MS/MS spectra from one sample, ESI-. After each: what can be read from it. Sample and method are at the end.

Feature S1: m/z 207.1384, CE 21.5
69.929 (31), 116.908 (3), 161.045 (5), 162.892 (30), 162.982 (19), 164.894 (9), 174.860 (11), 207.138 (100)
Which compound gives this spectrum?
Reads as inorganic or metal-containing ion. Estimated probability 0.80. The spectrum may be mixed. Observed at 22.6 min.

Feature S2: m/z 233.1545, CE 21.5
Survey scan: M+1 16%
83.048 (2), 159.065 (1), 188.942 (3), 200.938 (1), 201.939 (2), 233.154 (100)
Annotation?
Reads as inorganic or metal-containing ion. This scan alone may not settle the call. Estimated probability 0.78. Observed at 22.6 min.

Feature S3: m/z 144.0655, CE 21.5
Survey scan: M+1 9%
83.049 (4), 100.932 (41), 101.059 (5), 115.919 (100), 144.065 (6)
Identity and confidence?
Reads as inorganic or metal-containing ion. Estimated probability 0.80. Observed at 22.6 min.

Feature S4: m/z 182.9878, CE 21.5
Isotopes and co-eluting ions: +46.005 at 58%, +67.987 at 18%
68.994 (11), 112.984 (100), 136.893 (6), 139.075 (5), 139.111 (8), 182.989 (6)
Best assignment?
Reads as inorganic or metal-containing ion. Estimated probability 0.80. Observed at 22.6 min.

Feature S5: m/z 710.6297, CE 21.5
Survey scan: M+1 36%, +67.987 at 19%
422.400 (5, C27H52NO2-), 664.624 (100, C42H82NO4- (loss of CH2O2))
Identity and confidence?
Ion formula C43H84NO6-; adduct and structure open. Class: Sphingolipids. This scan alone may not settle the call. Estimated probability 0.93. Observed at 22.6 min.

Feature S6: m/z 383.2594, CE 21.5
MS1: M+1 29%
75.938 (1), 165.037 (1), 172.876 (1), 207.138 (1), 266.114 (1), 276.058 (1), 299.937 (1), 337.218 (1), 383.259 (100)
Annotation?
Tentative composition C25H35O3-. Observed at 22.6 min.

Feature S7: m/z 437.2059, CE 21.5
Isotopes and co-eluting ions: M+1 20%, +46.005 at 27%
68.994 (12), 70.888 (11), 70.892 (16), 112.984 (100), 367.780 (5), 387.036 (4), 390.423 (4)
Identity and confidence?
Tentative composition C23H30N2NaO5-. Another ion of the same compound would help confirm this. Observed at 22.6 min.

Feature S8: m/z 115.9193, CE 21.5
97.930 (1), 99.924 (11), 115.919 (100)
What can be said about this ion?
Reads as inorganic or metal-containing ion. This scan alone may not settle the call. Estimated probability 0.78. Observed at 22.6 min.

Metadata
Organism: Solanum lycopersicum
Acquired on: Thermo Q Exactive Plus Orbitrap
Strain: Moneymaker
Method: C30 reversed phase, negative mode
Treatment: hypoxia (48 h waterlogging)
Material: roots
Extract: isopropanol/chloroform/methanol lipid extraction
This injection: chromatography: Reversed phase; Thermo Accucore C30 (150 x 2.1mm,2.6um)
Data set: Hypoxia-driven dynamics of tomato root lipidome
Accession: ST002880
